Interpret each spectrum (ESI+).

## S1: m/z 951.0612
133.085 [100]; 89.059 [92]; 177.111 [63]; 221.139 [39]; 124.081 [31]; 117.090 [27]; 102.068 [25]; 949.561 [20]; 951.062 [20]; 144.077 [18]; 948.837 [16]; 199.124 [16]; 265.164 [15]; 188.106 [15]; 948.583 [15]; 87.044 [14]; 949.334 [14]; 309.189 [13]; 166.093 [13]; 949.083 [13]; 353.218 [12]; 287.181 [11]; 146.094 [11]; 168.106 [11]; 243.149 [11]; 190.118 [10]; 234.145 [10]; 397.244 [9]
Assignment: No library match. No formula scored well. Low-mass fragments fit 133.085 C6H13O3+, 117.090 C6H13O2+, 87.044 C4H7O2+. Possible markers: 133.085 (polyethylene glycol unit). Retention time: 274 s.

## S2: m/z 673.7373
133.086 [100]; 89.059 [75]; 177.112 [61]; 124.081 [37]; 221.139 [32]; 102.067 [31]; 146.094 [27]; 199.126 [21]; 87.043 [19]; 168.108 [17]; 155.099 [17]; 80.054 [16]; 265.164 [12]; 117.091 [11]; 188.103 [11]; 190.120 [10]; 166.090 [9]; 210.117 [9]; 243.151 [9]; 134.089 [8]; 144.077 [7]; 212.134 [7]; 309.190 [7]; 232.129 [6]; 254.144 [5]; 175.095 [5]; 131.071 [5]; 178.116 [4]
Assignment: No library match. No formula scored well. Low-mass fragments fit 144.077 C5H10N3O2+, 133.086 C6H13O3+, 89.059 C4H9O2+, 87.043 C4H7O2+. Possible markers: 133.086 (polyethylene glycol unit), 89.059 (polyethylene glycol unit). Retention time: 277 s.

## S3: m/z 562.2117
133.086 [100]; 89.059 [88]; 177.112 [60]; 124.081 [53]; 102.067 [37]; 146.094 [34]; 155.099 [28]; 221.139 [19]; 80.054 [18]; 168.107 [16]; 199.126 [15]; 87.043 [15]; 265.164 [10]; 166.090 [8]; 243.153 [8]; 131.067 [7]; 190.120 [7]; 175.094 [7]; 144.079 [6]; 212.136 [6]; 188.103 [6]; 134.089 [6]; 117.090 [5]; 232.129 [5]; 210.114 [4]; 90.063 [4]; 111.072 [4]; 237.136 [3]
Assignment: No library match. No formula scored well. Low-mass fragments fit 133.086 C6H13O3+, 89.059 C4H9O2+, 87.043 C4H7O2+. Possible markers: 133.086 (polyethylene glycol unit), 89.059 (polyethylene glycol unit). Retention time: 277 s.

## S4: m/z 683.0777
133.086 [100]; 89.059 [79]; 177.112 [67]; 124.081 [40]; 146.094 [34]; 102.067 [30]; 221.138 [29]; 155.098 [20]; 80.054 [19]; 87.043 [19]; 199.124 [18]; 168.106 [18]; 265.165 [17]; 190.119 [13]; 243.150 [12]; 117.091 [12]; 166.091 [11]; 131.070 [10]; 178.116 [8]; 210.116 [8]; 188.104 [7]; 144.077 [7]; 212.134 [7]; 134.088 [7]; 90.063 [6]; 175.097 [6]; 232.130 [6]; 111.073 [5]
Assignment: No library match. No formula scored well. Low-mass fragments fit 133.086 C6H13O3+, 131.070 C6H11O3+, 117.091 C6H13O2+, 89.059 C4H9O2+, 87.043 C4H7O2+. Possible markers: 133.086 (polyethylene glycol unit), 89.059 (polyethylene glycol unit). Retention time: 278 s.

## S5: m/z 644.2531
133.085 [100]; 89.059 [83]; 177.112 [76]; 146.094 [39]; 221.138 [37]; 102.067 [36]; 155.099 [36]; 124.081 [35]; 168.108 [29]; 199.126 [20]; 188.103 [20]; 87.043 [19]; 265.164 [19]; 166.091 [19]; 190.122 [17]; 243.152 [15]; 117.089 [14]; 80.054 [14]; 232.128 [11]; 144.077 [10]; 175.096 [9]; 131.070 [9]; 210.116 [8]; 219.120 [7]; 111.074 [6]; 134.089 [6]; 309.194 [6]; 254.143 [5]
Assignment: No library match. No formula scored well. Low-mass fragments fit 133.085 C6H13O3+, 131.070 C6H11O3+, 89.059 C4H9O2+. Possible markers: 133.085 (polyethylene glycol unit), 89.059 (polyethylene glycol unit). Retention time: 280 s.

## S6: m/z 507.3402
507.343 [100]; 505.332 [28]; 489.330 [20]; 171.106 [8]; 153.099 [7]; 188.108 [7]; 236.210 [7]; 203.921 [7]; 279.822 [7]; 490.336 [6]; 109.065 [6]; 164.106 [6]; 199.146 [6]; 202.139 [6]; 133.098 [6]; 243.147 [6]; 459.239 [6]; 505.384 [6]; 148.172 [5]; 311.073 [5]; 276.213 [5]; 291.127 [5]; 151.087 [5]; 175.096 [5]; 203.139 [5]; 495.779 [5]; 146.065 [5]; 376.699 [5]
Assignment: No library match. No formula scored well. Low-mass fragments fit 164.106 C10H14NO+, 151.087 C8H11N2O+. Retention time: 286 s.

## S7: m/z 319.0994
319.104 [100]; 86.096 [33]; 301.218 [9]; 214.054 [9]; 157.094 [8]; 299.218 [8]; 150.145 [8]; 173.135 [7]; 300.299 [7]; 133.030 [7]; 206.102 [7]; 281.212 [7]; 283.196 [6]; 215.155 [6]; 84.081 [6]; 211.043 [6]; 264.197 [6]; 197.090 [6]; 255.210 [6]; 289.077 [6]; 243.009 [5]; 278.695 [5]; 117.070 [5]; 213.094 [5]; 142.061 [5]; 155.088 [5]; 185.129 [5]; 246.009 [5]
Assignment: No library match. No formula scored well. Low-mass fragments fit 86.096 C5H12N+, 84.081 C5H10N+. Possible markers: 86.096 (leucine or isoleucine immonium), 84.081 (lysine or pipecolate immonium). Retention time: 286 s.

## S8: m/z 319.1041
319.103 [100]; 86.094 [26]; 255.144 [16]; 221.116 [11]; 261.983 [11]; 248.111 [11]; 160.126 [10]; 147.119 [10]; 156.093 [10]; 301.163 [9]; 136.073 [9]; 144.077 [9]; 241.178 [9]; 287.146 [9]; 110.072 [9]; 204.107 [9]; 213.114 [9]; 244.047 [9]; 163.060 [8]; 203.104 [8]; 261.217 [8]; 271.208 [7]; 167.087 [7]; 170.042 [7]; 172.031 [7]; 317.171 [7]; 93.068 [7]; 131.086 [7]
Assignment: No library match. No formula scored well. Low-mass fragments fit 163.060 C6H11O5+. Possible markers: 163.060 (hexose oxonium). Retention time: 287 s.

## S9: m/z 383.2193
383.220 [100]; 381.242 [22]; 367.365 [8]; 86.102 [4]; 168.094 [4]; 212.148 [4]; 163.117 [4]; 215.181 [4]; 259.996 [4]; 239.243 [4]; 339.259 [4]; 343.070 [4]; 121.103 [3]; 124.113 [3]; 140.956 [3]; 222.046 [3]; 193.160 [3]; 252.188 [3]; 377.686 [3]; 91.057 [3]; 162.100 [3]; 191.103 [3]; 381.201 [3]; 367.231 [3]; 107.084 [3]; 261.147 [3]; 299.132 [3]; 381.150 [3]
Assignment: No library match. No formula scored well. Retention time: 336 s.

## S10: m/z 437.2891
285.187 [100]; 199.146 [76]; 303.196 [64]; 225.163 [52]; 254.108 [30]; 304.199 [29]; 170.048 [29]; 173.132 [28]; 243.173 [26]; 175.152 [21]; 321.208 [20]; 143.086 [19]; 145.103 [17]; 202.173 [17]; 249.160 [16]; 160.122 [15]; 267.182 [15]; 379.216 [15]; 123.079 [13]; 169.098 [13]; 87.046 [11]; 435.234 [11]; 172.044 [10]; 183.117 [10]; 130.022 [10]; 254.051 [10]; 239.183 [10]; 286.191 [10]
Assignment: Composition C25H41O6+; not identified further. Much of the strong signal is not assigned to this ion. Retention time: 349 s.

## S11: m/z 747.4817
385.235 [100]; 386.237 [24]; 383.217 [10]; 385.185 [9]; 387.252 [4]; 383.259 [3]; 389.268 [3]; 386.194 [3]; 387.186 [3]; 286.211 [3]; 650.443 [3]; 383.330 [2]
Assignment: Ion formula probably C44H68NaO8+. Confidence 0.76. Retention time: 350 s.
Peak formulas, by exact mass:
383.217: C22H32NaO4+
385.185: C19H29O8+
385.235: C24H33O4+
387.252: C24H35O4+

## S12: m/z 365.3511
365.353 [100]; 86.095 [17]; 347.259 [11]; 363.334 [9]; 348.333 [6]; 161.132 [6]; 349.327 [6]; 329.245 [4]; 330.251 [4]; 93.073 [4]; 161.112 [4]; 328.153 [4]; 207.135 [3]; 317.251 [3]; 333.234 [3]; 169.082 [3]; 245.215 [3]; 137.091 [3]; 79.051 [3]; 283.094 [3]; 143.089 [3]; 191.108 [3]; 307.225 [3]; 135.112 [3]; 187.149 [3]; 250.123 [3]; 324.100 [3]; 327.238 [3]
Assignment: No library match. No formula scored well. Low-mass fragments fit 161.132 C12H17+, 135.112 C5H15N2O2+. Retention time: 369 s.

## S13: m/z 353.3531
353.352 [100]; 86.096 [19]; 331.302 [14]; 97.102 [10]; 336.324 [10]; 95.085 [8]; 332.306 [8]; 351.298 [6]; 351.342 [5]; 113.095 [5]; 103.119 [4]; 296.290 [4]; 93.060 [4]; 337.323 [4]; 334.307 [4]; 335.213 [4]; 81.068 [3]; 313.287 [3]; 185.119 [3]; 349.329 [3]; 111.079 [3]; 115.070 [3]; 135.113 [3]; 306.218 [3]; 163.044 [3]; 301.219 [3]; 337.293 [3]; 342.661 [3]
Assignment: Ion formula probably C22H45N2O+. This spectrum alone may not be enough to confirm it. Retention time: 372 s.

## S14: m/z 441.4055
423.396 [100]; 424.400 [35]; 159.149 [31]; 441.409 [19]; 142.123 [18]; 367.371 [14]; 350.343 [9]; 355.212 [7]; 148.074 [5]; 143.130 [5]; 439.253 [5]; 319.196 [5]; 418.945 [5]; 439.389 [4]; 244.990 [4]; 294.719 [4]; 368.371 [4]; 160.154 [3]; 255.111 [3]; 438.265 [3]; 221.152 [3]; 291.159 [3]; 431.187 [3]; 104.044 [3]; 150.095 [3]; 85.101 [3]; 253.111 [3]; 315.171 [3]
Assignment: Ion C26H53N2O3+, likely [M+H]+ of C26H52N2O3; structure open. Retention time: 374 s.

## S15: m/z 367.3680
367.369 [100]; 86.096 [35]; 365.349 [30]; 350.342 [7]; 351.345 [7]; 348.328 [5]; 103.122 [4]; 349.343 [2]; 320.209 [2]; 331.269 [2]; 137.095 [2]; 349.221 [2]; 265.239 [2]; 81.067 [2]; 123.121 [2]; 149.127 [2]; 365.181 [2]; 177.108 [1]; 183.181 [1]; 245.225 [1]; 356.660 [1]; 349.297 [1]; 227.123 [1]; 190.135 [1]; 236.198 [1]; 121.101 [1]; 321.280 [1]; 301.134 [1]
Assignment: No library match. No formula scored well. Low-mass fragments fit 103.122 C5H15N2+, 86.096 C5H12N+. Possible markers: 86.096 (leucine or isoleucine immonium). Retention time: 391 s.

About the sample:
Source: Homo sapiens
Instrument: maXis impact HD
Preparation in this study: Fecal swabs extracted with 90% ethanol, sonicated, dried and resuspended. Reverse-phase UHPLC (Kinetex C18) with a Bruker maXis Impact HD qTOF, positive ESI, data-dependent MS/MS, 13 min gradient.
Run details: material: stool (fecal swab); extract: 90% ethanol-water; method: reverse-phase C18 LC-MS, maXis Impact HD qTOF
Project: American Gut Phase 1 - Metabolomics
MassIVE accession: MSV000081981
